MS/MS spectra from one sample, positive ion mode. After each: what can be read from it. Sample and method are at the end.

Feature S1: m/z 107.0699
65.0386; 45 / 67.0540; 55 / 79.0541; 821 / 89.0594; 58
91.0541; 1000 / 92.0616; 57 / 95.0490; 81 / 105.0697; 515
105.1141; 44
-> The ion is C4H11O3+. This scan alone may not settle the call. Retention 925 s.

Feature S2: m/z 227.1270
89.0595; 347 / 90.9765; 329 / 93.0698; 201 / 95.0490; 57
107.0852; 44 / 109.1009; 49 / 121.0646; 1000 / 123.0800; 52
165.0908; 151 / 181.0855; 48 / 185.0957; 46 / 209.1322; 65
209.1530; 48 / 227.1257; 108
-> Tentatively 2-[2-(2-phenoxyethoxy)ethoxy]ethanol, OCCOCCOCCOc1ccccc1 (C12H18O4, [M+H]+). (p = 0.58). Retention 916 s.
Fragment ions: 227.1257: C12H19O4+ precursor; 181.0855: C10H13O3+ (loss of C2H6O); 165.0908: C10H13O2+ (loss of C2H6O2); 123.0800: C8H11O+; 121.0646: C8H9O+; 109.1009: C8H13+; 107.0852: C8H11+; 95.0490: C6H7O+; 93.0698: C7H9+; 89.0595: C4H9O2+
Candidates for C12H18O4 [M+H]+, with the chance of each: 2-[2-(2-phenoxyethoxy)ethoxy]ethanol, OCCOCCOCCOc1ccccc1, p=0.58; 2-[1-(2-phenoxyethoxy)ethoxy]ethanol, CC(OCCO)OCCOc1ccccc1, p=0.05; something else, p=0.37

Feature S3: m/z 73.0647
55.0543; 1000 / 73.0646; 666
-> Ion C4H9O+, likely [M+H]+ of C4H8O; structure open. (p = 0.95). Retention 914 s.
Fragment ions: 73.0646: C4H9O+ precursor; 55.0543: C4H7+ (loss of H2O)
Candidates for C4H8O [M+H]+, with the chance of each: Butanone, CCC(C)=O, p=0.47; 2-methylpropanal, CC(C)C=O, p=0.11; something else, p=0.42

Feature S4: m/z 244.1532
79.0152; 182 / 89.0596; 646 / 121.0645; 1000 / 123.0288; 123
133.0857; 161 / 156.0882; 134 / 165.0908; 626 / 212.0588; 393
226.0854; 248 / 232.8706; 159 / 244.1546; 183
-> Tentatively 2-[2-(2-phenoxyethoxy)ethoxy]ethanol, OCCOCCOCCOc1ccccc1 (C12H18O4, [M+NH4]+). Class: Phenol ethers. (p = 0.60). Retention 934 s.
Fragment ions: 244.1546: C12H22NO4+ precursor; 165.0908: C10H13O2+ (loss of C2H9NO2); 133.0857: C6H13O3+; 121.0645: C8H9O+; 89.0596: C4H9O2+
Candidates for C12H18O4 [M+NH4]+, with the chance of each: 2-[2-(2-phenoxyethoxy)ethoxy]ethanol, OCCOCCOCCOc1ccccc1, p=0.60; something else, p=0.40

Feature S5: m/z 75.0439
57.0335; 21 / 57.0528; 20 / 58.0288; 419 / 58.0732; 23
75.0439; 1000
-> Ion C3H7O2+, likely [M+H]+ of C3H6O2; structure open. Retention 928 s.

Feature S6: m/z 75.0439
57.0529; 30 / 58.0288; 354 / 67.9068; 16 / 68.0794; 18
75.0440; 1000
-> Ion C3H7O2+, likely [M+H]+ of C3H6O2; structure open. Retention 939 s.

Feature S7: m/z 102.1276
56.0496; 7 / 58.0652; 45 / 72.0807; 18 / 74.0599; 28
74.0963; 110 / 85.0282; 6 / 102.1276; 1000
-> [M+H]+ of C6H15N, probably Triethylamine, CCN(CC)CC. (p = 0.76). Retention 939 s.
Fragment ions: 102.1276: C6H16N+ precursor; 74.0963: C4H12N+ (loss of C2H4); 72.0807: C4H10N+ (loss of C2H6); 58.0652: C3H8N+ (loss of C3H8)
Candidates for C6H15N [M+H]+, with the chance of each: Triethylamine, CCN(CC)CC, p=0.76; something else, p=0.24

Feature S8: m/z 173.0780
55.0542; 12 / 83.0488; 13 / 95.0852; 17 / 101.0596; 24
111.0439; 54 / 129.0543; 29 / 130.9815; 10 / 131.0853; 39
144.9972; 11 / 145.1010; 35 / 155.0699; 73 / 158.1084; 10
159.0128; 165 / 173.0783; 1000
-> Low-mass fragments fit 129.0543 C6H9O3+, 101.0596 C5H9O2+. Retention 930 s.

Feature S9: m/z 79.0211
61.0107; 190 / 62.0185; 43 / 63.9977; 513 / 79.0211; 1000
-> Best structure, with high confidence: Dimethyl sulfoxide, C[S+](C)[O-] (C2H6OS, [M+H]+). (p = 0.90). Retention 944 s.
Fragment ions: 79.0211: C2H7OS+ precursor; 61.0107: C2H5S+ (loss of H2O)
Candidates for C2H6OS [M+H]+, with the chance of each: Dimethyl sulfoxide, C[S+](C)[O-], p=0.90; something else, p=0.10

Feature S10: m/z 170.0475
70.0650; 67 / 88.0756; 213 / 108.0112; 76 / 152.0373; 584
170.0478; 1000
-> Tentatively 2-(2-hydroxyethylamino)ethanesulfonic acid, O=S(=O)(O)CCNCCO (C4H11NO4S, [M+H]+). Class: Organic sulfonic acids and derivatives. (p = 0.57). Retention 937 s.
Fragment ions: 170.0478: C4H12NO4S+ precursor; 152.0373: C4H10NO3S+ (loss of H2O); 108.0112: C2H6NO2S+ (loss of C2H6O2); 88.0756: C4H10NO+ (loss of H2O3S); 70.0650: C4H8N+ (loss of H4O4S)
Candidates for C4H11NO4S [M+H]+, with the chance of each: 2-(2-hydroxyethylamino)ethanesulfonic acid, O=S(=O)(O)CCNCCO, p=0.57; something else, p=0.43

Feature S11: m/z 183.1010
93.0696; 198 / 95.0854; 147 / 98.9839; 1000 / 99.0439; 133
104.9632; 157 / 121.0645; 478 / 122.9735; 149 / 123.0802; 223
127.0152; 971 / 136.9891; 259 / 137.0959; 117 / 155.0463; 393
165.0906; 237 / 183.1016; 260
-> The ion is C10H15O3+. This scan alone may not settle the call. Some main peaks are unassigned, so the spectrum may be mixed. Retention 931 s.

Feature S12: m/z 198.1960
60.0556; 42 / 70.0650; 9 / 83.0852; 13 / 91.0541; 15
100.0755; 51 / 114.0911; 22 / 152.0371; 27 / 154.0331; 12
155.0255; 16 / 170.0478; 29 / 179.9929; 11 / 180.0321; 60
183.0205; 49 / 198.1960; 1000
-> Low-mass fragments fit 83.0852 C6H11+, 70.0650 C4H8N+. Retention 939 s.

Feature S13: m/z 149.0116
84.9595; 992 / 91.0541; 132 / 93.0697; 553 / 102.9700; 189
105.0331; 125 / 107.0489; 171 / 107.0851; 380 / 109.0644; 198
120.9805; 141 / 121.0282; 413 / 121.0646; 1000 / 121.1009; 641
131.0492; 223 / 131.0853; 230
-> Precursor loses C2H4 to 120.9805, C2H6O to 102.9700. Retention 917 s.

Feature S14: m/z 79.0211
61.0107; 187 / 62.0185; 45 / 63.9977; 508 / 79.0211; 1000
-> Best structure, with high confidence: Dimethyl sulfoxide, C[S+](C)[O-] (C2H6OS, [M+H]+). (p = 0.90). Retention 922 s.
Fragment ions: 79.0211: C2H7OS+ precursor; 61.0107: C2H5S+ (loss of H2O)
Candidates for C2H6OS [M+H]+, with the chance of each: Dimethyl sulfoxide, C[S+](C)[O-], p=0.90; something else, p=0.10

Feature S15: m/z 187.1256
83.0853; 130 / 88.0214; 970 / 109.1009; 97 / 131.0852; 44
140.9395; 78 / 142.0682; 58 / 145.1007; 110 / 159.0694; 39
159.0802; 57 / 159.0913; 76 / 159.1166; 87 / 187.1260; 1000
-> Tentatively 3-cyclohexyl-1,1-dimethylthiourea, CN(C)C(=S)NC1CCCCC1 (C9H18N2S, [M+H]+). (p = 0.52). Retention 925 s.
Fragment ions: 187.1260: C9H19N2S+ precursor; 142.0682: C7H12NS+ (loss of C2H7N); 109.1009: C8H13+ (loss of CH6N2S); 88.0214: C3H6NS+ (loss of C6H13N); 83.0853: C6H11+
Candidates for C9H18N2S [M+H]+, with the chance of each: 3-cyclohexyl-1,1-dimethylthiourea, CN(C)C(=S)NC1CCCCC1, p=0.52; something else, p=0.48

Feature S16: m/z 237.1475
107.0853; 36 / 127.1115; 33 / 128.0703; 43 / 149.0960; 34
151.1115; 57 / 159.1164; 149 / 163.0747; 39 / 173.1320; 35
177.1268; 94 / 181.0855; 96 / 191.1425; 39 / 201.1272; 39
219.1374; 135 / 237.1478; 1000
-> Ion C14H21O3+, likely [M+H]+ of C14H20O3; structure open. (p = 0.85). Retention 931 s.
Fragment ions: 237.1478: C14H21O3+ precursor; 219.1374: C14H19O2+ (loss of H2O); 201.1272: C14H17O+ (loss of 2 H2O); 191.1425: C13H19O+ (loss of CH2O2); 181.0855: C10H13O3+ (loss of C4H8); 177.1268: C12H17O+ (loss of C2H4O2); 173.1320: C13H17+ (loss of CH2O2 + H2O); 163.0747: C10H11O2+ (loss of C4H10O); 159.1164: C12H15+ (loss of C2H6O3); 151.1115: C10H15O+ (loss of C4H6O2); 149.0960: C10H13O+ (loss of C4H8O2); 127.1115: C8H15O+; 107.0853: C8H11+

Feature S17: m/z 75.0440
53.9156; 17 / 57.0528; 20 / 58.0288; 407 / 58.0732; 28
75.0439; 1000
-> Tentative composition C3H7O2+. Retention 917 s.

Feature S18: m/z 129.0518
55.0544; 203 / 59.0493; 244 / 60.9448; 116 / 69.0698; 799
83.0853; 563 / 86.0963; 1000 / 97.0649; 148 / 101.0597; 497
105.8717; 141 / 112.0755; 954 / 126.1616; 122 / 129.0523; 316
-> Low-mass fragments fit 59.0493 C3H7O+. Retention 941 s.

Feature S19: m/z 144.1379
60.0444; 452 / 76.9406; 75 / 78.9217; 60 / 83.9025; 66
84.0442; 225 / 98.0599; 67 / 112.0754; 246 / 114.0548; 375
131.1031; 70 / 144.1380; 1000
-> The ion is C8H18NO+. This scan alone may not settle the call. Retention 920 s.

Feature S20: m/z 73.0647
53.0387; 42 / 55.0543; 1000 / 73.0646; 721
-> Ion C4H9O+, likely [M+H]+ of C4H8O; structure open. (p = 0.95). Retention 926 s.
Fragment ions: 73.0646: C4H9O+ precursor; 55.0543: C4H7+ (loss of H2O)
Candidates for C4H8O [M+H]+, with the chance of each: Butanone, CCC(C)=O, p=0.47; 2-methylpropanal, CC(C)C=O, p=0.11; something else, p=0.42

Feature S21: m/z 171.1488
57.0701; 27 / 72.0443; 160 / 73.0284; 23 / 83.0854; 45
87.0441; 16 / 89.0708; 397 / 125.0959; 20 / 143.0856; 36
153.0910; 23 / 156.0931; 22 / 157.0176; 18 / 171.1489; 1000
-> Ion C9H19N2O+, likely [M+H]+ of C9H18N2O; structure open. (p = 0.86). Retention 941 s.
Fragment ions: 171.1489: C9H19N2O+ precursor; 125.0959: C8H13O+ (loss of CH6N2); 89.0708: C3H9N2O+ (loss of C6H10); 83.0854: C6H11+ (loss of C3H8N2O); 72.0443: C3H6NO+ (loss of C6H13N); 57.0701: C4H9+
Candidates for C9H18N2O [M+H]+, with the chance of each: 3-Cyclohexyl-1,1-dimethylurea, CN(C)C(=O)NC1CCCCC1, p=0.34; something else, p=0.66

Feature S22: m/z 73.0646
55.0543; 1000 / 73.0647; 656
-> Ion C4H9O+, likely [M+H]+ of C4H8O; structure open. (p = 0.95). Retention 936 s.
Fragment ions: 73.0647: C4H9O+ precursor; 55.0543: C4H7+ (loss of H2O)
Candidates for C4H8O [M+H]+, with the chance of each: Butanone, CCC(C)=O, p=0.47; 2-methylpropanal, CC(C)C=O, p=0.11; something else, p=0.42

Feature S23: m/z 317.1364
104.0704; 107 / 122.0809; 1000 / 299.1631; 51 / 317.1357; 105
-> Low-mass fragments fit 122.0809 C4H12NO3+, 104.0704 C4H10NO2+. Formula candidates: C12H22N4O4P+, score 0.65. Top candidate: [M+H]+ of C12H21N4O4P. Retention 923 s.

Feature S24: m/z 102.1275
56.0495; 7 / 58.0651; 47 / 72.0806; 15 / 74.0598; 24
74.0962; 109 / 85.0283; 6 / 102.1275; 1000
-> [M+H]+ of C6H15N, probably Triethylamine, CCN(CC)CC. (p = 0.77). Retention 918 s.
Fragment ions: 102.1275: C6H16N+ precursor; 74.0962: C4H12N+ (loss of C2H4); 72.0806: C4H10N+ (loss of C2H6); 58.0651: C3H8N+ (loss of C3H8)
Candidates for C6H15N [M+H]+, with the chance of each: Triethylamine, CCN(CC)CC, p=0.77; something else, p=0.23

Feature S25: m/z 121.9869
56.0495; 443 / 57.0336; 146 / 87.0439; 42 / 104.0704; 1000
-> Unassigned. Retention 924 s.

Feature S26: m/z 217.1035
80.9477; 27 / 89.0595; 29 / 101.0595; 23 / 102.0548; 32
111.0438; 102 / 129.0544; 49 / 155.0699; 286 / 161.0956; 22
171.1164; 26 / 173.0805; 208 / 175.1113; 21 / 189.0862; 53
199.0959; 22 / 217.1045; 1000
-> Low-mass fragments fit 171.1164 C13H15+, 89.0595 C4H9O2+. Retention 932 s.

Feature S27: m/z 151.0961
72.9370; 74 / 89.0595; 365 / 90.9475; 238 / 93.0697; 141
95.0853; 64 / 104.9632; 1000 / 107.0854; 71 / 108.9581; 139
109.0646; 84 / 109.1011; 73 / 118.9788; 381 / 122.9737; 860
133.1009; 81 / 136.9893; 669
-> Ion C6H15O4+, likely [M+H]+ of C6H14O4; structure open. Some main peaks are unassigned, so the spectrum may be mixed. Retention 932 s.

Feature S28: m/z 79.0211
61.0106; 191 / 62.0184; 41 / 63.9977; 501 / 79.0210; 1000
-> Best structure, with high confidence: Dimethyl sulfoxide, C[S+](C)[O-] (C2H6OS, [M+H]+). (p = 0.90). Retention 933 s.
Fragment ions: 79.0210: C2H7OS+ precursor; 61.0106: C2H5S+ (loss of H2O)
Candidates for C2H6OS [M+H]+, with the chance of each: Dimethyl sulfoxide, C[S+](C)[O-], p=0.90; something else, p=0.10

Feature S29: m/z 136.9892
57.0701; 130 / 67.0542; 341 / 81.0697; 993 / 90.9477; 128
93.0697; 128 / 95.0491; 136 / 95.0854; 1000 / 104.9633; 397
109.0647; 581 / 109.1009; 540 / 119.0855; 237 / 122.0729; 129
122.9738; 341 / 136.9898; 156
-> Probably not a sample metabolite as such: iron adduct ion, FeC2H9O3+. This scan alone may not settle the call. (p = 0.95). Retention 942 s.

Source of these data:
Instrument: Q Exactive HF
This injection: method: LC-HRMS Q Exactive HF, positive mode; material: river surface water; setting: river, Luxembourg monitoring; extract: solid-phase extraction (HLB disk), acetonitrile/water 10:90
Title: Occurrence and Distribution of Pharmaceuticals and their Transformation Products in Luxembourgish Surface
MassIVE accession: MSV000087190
